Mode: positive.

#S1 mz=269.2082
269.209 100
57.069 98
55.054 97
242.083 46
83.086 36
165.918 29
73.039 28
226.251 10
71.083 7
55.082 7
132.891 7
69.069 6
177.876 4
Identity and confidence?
Small ions: 69.069 C5H9+, 57.069 C4H9+, 55.054 C4H7+.

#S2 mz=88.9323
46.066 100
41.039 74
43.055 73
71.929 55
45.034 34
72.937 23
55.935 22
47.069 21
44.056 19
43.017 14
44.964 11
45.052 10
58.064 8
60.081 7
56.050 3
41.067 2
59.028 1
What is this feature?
Probably not a sample metabolite as such: iron adduct ion, FeHO2+.

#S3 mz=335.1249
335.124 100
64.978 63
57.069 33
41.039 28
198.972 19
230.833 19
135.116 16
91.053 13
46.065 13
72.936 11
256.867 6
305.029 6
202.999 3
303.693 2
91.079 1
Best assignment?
Best ion formula, uncertain: C19H20NaO4+.

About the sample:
Organism: Homo sapiens
Mass spectrometer: 6545 Q-TOF LC/MS
Dataset: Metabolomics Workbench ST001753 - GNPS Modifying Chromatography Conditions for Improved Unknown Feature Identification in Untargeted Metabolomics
Keywords: GNPS
